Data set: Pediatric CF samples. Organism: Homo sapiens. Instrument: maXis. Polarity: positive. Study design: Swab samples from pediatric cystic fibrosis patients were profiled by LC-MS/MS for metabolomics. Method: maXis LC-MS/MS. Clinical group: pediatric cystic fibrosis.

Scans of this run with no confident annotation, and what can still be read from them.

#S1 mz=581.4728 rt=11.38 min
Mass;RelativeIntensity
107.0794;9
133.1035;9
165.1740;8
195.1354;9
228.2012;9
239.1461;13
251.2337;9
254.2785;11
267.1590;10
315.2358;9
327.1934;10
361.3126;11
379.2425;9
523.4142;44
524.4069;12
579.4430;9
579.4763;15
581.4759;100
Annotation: Tentative composition C33H66NaO6+. Another ion of the same compound would help confirm this.

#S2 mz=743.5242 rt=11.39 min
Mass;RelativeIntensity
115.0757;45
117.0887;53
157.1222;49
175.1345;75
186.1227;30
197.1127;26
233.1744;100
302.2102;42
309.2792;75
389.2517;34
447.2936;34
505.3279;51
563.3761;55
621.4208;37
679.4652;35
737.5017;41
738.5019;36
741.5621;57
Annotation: Fragments with one fitting formula: 157.1222 C9H17O2+, 115.0757 C6H11O2+.

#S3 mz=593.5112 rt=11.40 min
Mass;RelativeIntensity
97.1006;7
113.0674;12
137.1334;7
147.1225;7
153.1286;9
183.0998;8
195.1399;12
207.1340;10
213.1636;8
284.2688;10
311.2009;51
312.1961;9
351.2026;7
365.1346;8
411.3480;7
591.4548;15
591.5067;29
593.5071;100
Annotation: Tentative composition C35H70NaO5+. Another ion of the same compound would help confirm this.

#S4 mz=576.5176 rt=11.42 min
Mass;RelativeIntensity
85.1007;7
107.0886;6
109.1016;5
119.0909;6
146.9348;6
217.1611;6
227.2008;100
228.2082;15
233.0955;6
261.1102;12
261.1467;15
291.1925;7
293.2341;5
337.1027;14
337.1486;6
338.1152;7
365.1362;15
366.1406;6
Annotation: Ion C33H70NO6+, likely [M+NH4]+ of C33H66O6; structure open. Likely class: Fatty Acyls. A better scan would help confirm this.
Fragment ions: 85.1007 C6H13+ | 109.1016 C8H13+ | 227.2008 C14H27O2+
Chance of each structure for C33H66O6 [M+NH4]+: 2-[2-[2-(2-tridecoxyethoxy)ethoxy]ethoxy]ethyl dodecanoate, CCCCCCCCCCCCCOCCOCCOCCOCCOC(=O)CCCCCCCCCCC, p=0.44 | not listed, p=0.56

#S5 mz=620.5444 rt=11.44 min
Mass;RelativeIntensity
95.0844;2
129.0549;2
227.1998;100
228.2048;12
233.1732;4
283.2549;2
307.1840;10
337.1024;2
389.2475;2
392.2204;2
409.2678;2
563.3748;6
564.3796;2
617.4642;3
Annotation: Tentatively CCCCCCCCCCCCCOCCOCCOCCOCCOCCOC(=O)CCCCCCCCCCC or a related isomer (C35H70O7, [M+NH4]+).
Fragment ions: 227.1998 C14H27O2+
Chance of each structure for C35H70O7 [M+NH4]+: CCCCCCCCCCCCCOCCOCCOCCOCCOCCOC(=O)CCCCCCCCCCC, p=0.56 | not listed, p=0.44

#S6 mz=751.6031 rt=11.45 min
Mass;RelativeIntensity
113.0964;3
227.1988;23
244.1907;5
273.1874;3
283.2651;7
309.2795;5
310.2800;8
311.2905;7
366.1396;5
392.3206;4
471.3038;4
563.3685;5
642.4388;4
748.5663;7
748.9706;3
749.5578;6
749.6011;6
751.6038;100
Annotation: Fragments with one fitting formula: 113.0964 C7H13O+.

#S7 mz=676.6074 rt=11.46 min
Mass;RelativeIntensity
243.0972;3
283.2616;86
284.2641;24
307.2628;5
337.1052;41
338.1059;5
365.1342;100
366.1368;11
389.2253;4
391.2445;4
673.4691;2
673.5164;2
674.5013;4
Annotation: Tentative composition C39H82NO7+.

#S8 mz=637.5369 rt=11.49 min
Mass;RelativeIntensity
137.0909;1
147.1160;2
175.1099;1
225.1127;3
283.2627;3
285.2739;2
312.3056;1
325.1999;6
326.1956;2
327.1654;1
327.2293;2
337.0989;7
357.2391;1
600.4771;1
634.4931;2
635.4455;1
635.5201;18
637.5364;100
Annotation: Tentative composition C39H73O6+. A better scan would help confirm this.

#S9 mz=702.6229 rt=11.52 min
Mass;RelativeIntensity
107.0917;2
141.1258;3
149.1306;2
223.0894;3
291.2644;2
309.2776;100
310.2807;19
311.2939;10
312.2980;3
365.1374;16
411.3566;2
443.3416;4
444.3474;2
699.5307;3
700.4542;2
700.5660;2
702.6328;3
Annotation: Tentative composition C41H84NO7+.
Fragment ions: 309.2776 C20H37O2+ | 311.2939 C20H39O2+

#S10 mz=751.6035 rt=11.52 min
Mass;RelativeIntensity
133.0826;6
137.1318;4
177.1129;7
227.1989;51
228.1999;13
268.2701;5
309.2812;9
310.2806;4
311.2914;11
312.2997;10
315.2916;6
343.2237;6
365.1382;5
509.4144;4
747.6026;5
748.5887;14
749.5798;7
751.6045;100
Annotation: Fragments with one fitting formula: 137.1318 C10H17+.

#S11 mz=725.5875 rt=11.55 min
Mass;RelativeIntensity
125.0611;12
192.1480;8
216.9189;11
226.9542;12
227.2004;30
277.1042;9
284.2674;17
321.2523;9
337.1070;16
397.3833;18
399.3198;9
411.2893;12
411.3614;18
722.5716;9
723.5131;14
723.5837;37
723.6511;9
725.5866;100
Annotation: Tentative composition C41H82NaO8+. Another ion of the same compound would help confirm this.

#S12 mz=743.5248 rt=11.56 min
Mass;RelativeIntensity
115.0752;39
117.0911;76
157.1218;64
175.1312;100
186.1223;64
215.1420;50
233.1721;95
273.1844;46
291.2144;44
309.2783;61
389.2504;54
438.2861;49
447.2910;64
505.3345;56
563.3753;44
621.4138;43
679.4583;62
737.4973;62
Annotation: Fragments with one fitting formula: 157.1218 C9H17O2+, 117.0911 C6H13O2+, 115.0752 C6H11O2+.

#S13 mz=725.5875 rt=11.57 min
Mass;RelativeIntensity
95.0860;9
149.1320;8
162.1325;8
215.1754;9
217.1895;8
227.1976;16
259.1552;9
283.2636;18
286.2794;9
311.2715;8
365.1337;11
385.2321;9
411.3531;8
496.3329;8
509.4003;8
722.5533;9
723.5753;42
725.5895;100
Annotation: Tentative composition C41H82NaO8+. Another ion of the same compound would help confirm this.

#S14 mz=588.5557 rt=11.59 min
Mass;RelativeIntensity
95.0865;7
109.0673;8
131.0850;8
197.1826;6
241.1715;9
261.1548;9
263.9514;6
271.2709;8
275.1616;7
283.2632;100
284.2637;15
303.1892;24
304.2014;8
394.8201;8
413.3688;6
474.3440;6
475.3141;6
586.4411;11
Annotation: Ion C35H74NO5+, likely [M+NH4]+ of C35H70O5; structure open. A better scan would help confirm this.
Fragment ions: 131.0850 C10H11+ | 283.2632 C18H35O2+
Chance of each structure for C35H70O5 [M+NH4]+: 2-[2-(2-tridecoxyethoxy)ethoxy]ethyl hexadecanoate, CCCCCCCCCCCCCCCC(=O)OCCOCCOCCOCCCCCCCCCCCCC, p=0.42 | not listed, p=0.58

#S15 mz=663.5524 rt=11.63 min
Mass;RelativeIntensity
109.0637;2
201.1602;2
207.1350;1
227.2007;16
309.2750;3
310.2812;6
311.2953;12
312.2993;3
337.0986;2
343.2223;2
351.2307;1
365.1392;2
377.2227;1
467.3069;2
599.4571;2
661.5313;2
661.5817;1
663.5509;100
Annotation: Tentative composition C41H75O6+.
